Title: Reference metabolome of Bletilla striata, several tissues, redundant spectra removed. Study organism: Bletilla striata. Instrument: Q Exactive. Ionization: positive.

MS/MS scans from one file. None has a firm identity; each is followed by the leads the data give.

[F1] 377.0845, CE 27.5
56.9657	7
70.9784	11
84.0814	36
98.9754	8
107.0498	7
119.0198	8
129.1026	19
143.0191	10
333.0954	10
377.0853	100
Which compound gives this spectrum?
Losses from the precursor: CO2 to 333.0954. By mass alone: 129.1026 C6H13N2O+, 107.0498 C7H7O+, 84.0814 C5H10N+. Possible markers: 84.0814 (lysine or pipecolate immonium). No confident formula. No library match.

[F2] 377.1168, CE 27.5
76.0223	12	C2H6NS+
107.0496	42	C7H7O+
122.0603	26	C7H8NO+
134.0602	62	C8H8NO+
150.0551	25	C8H8NO2+
152.0707	100	C8H10NO2+
182.0636	43	C9H12NOS+
226.0535	18	C10H12NO3S+
271.0745	13
377.1166	35	precursor
What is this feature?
Ion formula probably C18H21N2O5S+. Estimated probability 0.81.

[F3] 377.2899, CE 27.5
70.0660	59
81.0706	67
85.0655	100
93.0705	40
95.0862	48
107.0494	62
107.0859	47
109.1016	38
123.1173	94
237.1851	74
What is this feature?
By mass alone: 123.1173 C9H15+, 109.1016 C8H13+, 107.0859 C8H11+, 107.0494 C7H7O+, 95.0862 C7H11+, 93.0705 C7H9+, 85.0655 C5H9O+, 81.0706 C6H9+. No confident formula. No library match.

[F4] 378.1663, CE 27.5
70.0659	63	C4H8N+
86.0970	6	C5H12N+
107.0495	6	C7H7O+
116.0710	100	C5H10NO2+
120.0810	86	C8H10N+
196.0608	8	C9H10NO4+
217.0974	7	C12H13N2O2+
231.0976	7	C9H15N2O5+
235.1083	12	C12H15N2O3+
263.1029	8	C13H15N2O4+
What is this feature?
[M+H]+ of C18H23N3O6; a weak lead is Phe-Asp-Pro, NC(Cc1ccccc1)C(=O)NC(CC(=O)O)C(=O)N1CCCC1C(=O)O or something close to it. Likely class: Carboxylic acids and derivatives. Estimated probability 0.51.
Structure candidates for C18H23N3O6 [M+H]+, most likely first: Asp-Phe-Pro, NC(CC(=O)O)C(=O)NC(Cc1ccccc1)C(=O)N1CCCC1C(=O)O 30%; Phe-Asp-Pro, NC(Cc1ccccc1)C(=O)NC(CC(=O)O)C(=O)N1CCCC1C(=O)O 13%; other 57%

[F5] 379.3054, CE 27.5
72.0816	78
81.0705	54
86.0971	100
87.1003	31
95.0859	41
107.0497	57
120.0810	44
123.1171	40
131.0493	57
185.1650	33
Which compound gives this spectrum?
By mass alone: 123.1171 C9H15+, 120.0810 C8H10N+, 107.0497 C7H7O+, 95.0859 C7H11+, 86.0971 C5H12N+, 81.0705 C6H9+. Possible markers: 120.0810 (phenylalanine immonium), 86.0971 (leucine or isoleucine immonium). No confident formula. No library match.

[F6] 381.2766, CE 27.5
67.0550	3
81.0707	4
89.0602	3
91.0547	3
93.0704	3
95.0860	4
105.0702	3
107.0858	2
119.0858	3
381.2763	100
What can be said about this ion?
By mass alone: 119.0858 C9H11+, 107.0858 C8H11+, 105.0702 C8H9+, 95.0860 C7H11+, 93.0704 C7H9+, 91.0547 C7H7+, 89.0602 C4H9O2+, 67.0550 C5H7+. Possible markers: 91.0547 (benzyl or tropylium), 89.0602 (polyethylene glycol unit). No confident formula. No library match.

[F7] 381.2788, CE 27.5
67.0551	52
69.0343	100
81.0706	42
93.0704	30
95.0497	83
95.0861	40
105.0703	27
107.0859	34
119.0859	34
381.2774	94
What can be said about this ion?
By mass alone: 119.0859 C9H11+, 107.0859 C8H11+, 105.0703 C8H9+, 95.0861 C7H11+, 95.0497 C6H7O+, 93.0704 C7H9+, 81.0706 C6H9+. No confident formula. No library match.

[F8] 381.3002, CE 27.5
67.0551	61	C5H7+
79.0551	21	C6H7+
81.0707	63	C6H9+
85.0655	100	C5H9O+
93.0704	23	C7H9+
95.0861	54	C7H11+
103.0760	24	C5H11O2+
109.1017	29	C8H13+
261.2218	22	C18H29O+
279.2322	42	C18H31O2+
Best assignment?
Probably MG 20:3, C23H40O4, as [M+H]+. Estimated probability 0.82.

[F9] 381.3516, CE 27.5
69.0707	18	C5H9+
81.0706	52	C6H9+
95.0861	33	C7H11+
105.0703	27	C8H9+
109.1016	19	C8H13+
133.1013	30	C10H13+
145.1013	45	C11H13+
147.1168	25	C11H15+
159.1170	34	C12H15+
381.3519	100	precursor
Identity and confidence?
Likely formula C28H48O2 ([M+H-2H2O]+, ion C28H45+). Likely class: Steroids and steroid derivatives. Estimated probability 0.83.
Structure candidates for C28H48O2 [M+H-2H2O]+, most likely first: CC(C)C(C)CCC(C)C1CCC2C3C(O)C=C4CC(O)CCC4(C)C3CCC12C 10%; other 90%

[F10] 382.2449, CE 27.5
70.0660	4	C4H8N+
83.0611	9	C4H7N2+
86.0971	14	C5H12N+
93.0453	7	C5H5N2+
95.0609	6	C5H7N2+
110.0717	100	C5H8N3+
178.1341	15	C10H16N3+
223.1554	22	C11H19N4O+
251.1505	30	C12H19N4O2+
382.2448	13	precursor
What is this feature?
[M+H]+ of C18H31N5O4; a weak lead is CCC(C)C(N)C(=O)NC(Cc1cnc[nH]1)C(=O)NC(CC(C)C)C(=O)O or something close to it. Likely class: Polypeptides. Estimated probability 0.52.
Structure candidates for C18H31N5O4 [M+H]+, most likely first: CC(C)CC(N)C(=O)NC(Cc1cnc[nH]1)C(=O)NC(CC(C)C)C(=O)O 15%; CCC(C)C(NC(=O)C(Cc1cnc[nH]1)NC(=O)C(N)CC(C)C)C(=O)O 9%; CCC(C)C(N)C(=O)NC(Cc1cnc[nH]1)C(=O)NC(CC(C)C)C(=O)O 5%; CCC(C)C(N)C(=O)NC(Cc1cnc[nH]1)C(=O)NC(C(=O)O)C(C)CC 4%; other 67%

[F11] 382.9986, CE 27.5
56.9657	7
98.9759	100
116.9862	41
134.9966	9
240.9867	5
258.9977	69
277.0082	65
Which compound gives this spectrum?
Formula candidates: C16H10Cl2FN2O4+ (81% of fragment height). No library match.

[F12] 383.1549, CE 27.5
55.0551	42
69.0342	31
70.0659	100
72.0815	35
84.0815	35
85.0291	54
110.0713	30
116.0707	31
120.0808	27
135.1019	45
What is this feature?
By mass alone: 135.1019 C6H15O3+, 120.0808 C8H10N+, 116.0707 C5H10NO2+, 110.0713 C5H8N3+, 85.0291 C4H5O2+, 84.0815 C5H10N+, 72.0815 C4H10N+, 69.0342 C4H5O+. Possible markers: 120.0808 (phenylalanine immonium), 110.0713 (histidine immonium), 84.0815 (lysine or pipecolate immonium). No confident formula. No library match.

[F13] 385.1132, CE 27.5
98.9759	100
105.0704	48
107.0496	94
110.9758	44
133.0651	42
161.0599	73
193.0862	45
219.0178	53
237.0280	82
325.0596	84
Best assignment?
By mass alone: 107.0496 C7H7O+, 105.0704 C8H9+. No confident formula. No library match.

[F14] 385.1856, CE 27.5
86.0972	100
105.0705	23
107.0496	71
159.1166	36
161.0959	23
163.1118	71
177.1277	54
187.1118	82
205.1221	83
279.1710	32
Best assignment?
Losses from the precursor: C6H12O6 to 205.1221. By mass alone: 163.1118 C11H15O+, 107.0496 C7H7O+, 105.0705 C8H9+, 86.0972 C5H12N+. Possible markers: 86.0972 (leucine or isoleucine immonium). No confident formula. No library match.

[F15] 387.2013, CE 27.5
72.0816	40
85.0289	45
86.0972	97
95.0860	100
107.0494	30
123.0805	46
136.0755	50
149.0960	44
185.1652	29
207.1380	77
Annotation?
Losses from the precursor: C6H12O6 to 207.1380. By mass alone: 123.0805 C8H11O+, 107.0494 C7H7O+, 95.0860 C7H11+, 86.0972 C5H12N+, 85.0289 C4H5O2+. Possible markers: 86.0972 (leucine or isoleucine immonium). No confident formula. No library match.

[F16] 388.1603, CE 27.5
69.0343	43	C4H5O+
85.0291	44	C4H5O2+
97.0290	56	C5H5O2+
105.0704	46	C8H9+
127.0393	84	C6H7O3+
131.0856	27	C10H11+
145.0495	52	C6H9O4+
173.1327	100	C13H17+
191.1430	36	C13H19O+
231.0499	32	C9H11O7+
Which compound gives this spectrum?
Likely formula C17H22O9 ([M+NH4]+, ion C17H26NO9+). Likely class: Organooxygen compounds. Estimated probability 0.90.
Structure candidates for C17H22O9 [M+NH4]+, most likely first: O=C(O)CC(=O)OCC1OC(OCCc2ccccc2)C(O)C(O)C1O (in silico) 19%; other 81%

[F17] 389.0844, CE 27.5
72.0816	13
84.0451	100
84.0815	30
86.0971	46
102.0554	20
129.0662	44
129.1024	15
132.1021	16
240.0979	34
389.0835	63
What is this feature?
By mass alone: 132.1021 C6H14NO2+, 129.1024 C6H13N2O+, 129.0662 C5H9N2O2+, 102.0554 C4H8NO2+, 86.0971 C5H12N+, 84.0815 C5H10N+, 84.0451 C4H6NO+. Possible markers: 86.0971 (leucine or isoleucine immonium), 84.0815 (lysine or pipecolate immonium), 84.0451 (glutamate or glutamine fragment). No confident formula. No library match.

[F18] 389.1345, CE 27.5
172.0396	62	C10H6NO2+
204.0658	100	C11H10NO3+
227.0818	22	C13H11N2O2+
241.0973	32	C14H13N2O2+
255.1131	39	C15H15N2O2+
283.1079	43	C16H15N2O3+
311.1025	24
329.1133	99	C17H17N2O5+ loss of C2H4O2
357.1078	59
389.1346	23	precursor
Identity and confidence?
Likely formula C19H20N2O7 ([M+H]+, ion C19H21N2O7+). Estimated probability 0.76.

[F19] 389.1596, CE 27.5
55.0187	40	C3H3O+
103.0547	16	C8H7+
107.0496	15	C7H7O+
131.0493	22	C9H7O+
137.0598	34	C8H9O2+
167.0704	25	C9H11O3+
177.0548	37	C10H9O3+
181.0496	100	C9H9O4+
209.0809	58	C11H13O4+
389.1598	42	precursor
Identity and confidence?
Likely formula C21H24O7 ([M+H]+, ion C21H25O7+). Likely class: Furanoid lignans. Estimated probability 0.75.
Structure candidates for C21H24O7 [M+H]+, most likely first: Medioresil, COc1cc(C2OCC3C(c4cc(OC)c(O)c(OC)c4)OCC23)ccc1O 12%; COc1cc(CC2COCC2C(=O)c2cc(OC)c(O)c(OC)c2)ccc1O (in silico) 11%; other 77%

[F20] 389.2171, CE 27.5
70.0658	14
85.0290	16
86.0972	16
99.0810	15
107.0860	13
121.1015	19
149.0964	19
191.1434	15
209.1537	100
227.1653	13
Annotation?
Losses from the precursor: C6H10O5 to 227.1653, C6H12O6 to 209.1537. By mass alone: 149.0964 C10H13O+, 121.1015 C9H13+, 107.0860 C8H11+, 99.0810 C6H11O+, 86.0972 C5H12N+, 85.0290 C4H5O2+, 70.0658 C4H8N+. Possible markers: 86.0972 (leucine or isoleucine immonium). No confident formula. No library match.

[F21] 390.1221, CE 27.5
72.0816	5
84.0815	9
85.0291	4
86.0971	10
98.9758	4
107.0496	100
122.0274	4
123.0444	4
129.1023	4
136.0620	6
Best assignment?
By mass alone: 136.0620 C5H6N5+, 107.0496 C7H7O+, 86.0971 C5H12N+, 84.0815 C5H10N+. No confident formula. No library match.

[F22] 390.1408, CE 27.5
107.0496	10	C7H7O+
135.0302	4
152.0568	100
153.0408	3
258.0988	13	C12H12N5O2+
What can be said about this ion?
[M+H]+ of C17H19N5O6; best candidate, uncertain: O=c1[nH]c(NCc2ccc(O)cc2)nc2c1ncn2C1OC(CO)C(O)C1O. Estimated probability 0.64.
Structure candidates for C17H19N5O6 [M+H]+, most likely first: O=c1[nH]c(NCc2ccc(O)cc2)nc2c1ncn2C1OC(CO)C(O)C1O 64%; other 36%

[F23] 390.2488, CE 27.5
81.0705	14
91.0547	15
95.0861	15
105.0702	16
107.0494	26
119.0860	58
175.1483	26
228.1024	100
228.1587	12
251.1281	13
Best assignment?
By mass alone: 119.0860 C9H11+, 107.0494 C7H7O+, 105.0702 C8H9+, 95.0861 C7H11+, 91.0547 C7H7+, 81.0705 C6H9+. No confident formula. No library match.

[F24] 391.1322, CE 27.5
58.9958	8	C2H3S+
76.0223	45	C2H6NS+
107.0496	100	C7H7O+
116.0169	12	C4H6NOS+
144.0116	10	C5H6NO2S+
162.0221	36	C5H8NO3S+
179.0486	88	C5H11N2O3S+
285.0905	7	C12H17N2O4S+
What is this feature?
Likely formula C19H22N2O5S ([M+H]+, ion C19H23N2O5S+). Likely class: Carboxylic acids and derivatives. Estimated probability 0.80.

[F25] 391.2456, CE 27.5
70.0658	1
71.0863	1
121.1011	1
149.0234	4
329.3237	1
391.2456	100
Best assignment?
By mass alone: 149.0234 C8H5O3+, 121.1011 C9H13+, 71.0863 C5H11+, 70.0658 C4H8N+. Possible markers: 149.0234 (phthalate), 70.0658 (proline immonium). No confident formula. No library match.

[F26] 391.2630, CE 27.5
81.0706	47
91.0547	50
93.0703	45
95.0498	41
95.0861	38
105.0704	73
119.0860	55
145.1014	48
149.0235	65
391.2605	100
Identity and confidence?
By mass alone: 145.1014 C11H13+, 119.0860 C9H11+, 105.0704 C8H9+, 95.0861 C7H11+, 95.0498 C6H7O+, 93.0703 C7H9+, 91.0547 C7H7+, 81.0706 C6H9+. Possible markers: 91.0547 (benzyl or tropylium). Formula candidates: C19H39N2O4S+ (83% of fragment height). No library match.

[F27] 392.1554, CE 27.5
70.0659	4
107.0496	100	C7H7O+
230.1389	14	C11H20NO4+
Identity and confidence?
Likely formula C16H22O10 ([M+NH4]+, ion C16H26NO10+). Estimated probability 0.84.

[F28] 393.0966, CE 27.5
121.0287	20	C7H5O2+
165.0184	4
173.0599	10	C11H9O2+
229.0497	11	C13H9O4+
299.0551	100	C16H11O6+ loss of C6H6O
393.0968	90	precursor
Which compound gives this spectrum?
[M+H]+ of C22H16O7; a weak lead is 8-C-p-Hydroxybenzylkaempferol, O=c1c(O)c(-c2ccc(O)cc2)oc2c(Cc3ccc(O)cc3)c(O)cc(O)c12 or something close to it. Likely class: Diarylheptanoids. Estimated probability 0.52.
Structure candidates for C22H16O7 [M+H]+, most likely first: 8-C-p-Hydroxybenzylkaempferol, O=c1c(O)c(-c2ccc(O)cc2)oc2c(Cc3ccc(O)cc3)c(O)cc(O)c12 41%; other 59%

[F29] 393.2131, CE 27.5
56.0503	5	C3H6N+
70.0659	7	C4H8N+
72.0816	25	C4H10N+
86.0971	49	C5H12N+
107.0496	14	C7H7O+
120.0810	100	C8H10N+
133.0609	13	C4H9N2O3+
233.1649	29	C14H21N2O+
261.1606	8	C15H21N2O2+
280.1296	5	C13H18N3O4+
Best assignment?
[M+H]+ of C19H28N4O5; a weak lead is Leu-Phe-Asn, CC(C)CC(N)C(=O)NC(Cc1ccccc1)C(=O)NC(CC(N)=O)C(=O)O or something close to it. Likely class: Polypeptides. Estimated probability 0.52.
Structure candidates for C19H28N4O5 [M+H]+, most likely first: Leu-Phe-Asn, CC(C)CC(N)C(=O)NC(Cc1ccccc1)C(=O)NC(CC(N)=O)C(=O)O 7%; Ile-Phe-Asn, CCC(C)C(N)C(=O)NC(Cc1ccccc1)C(=O)NC(CC(N)=O)C(=O)O 4%; other 89%

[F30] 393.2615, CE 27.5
67.0549	2	C5H7+
79.0549	3	C6H7+
81.0706	3	C6H9+
93.0704	3	C7H9+
95.0861	3	C7H11+
105.0705	3	C8H9+
109.1018	2	C8H13+
137.0599	2	C8H9O2+
256.0732	8
393.2613	100	precursor
What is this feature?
Ion formula probably C21H38NaO5+. This spectrum alone may not be enough to confirm it. Estimated probability 0.60.
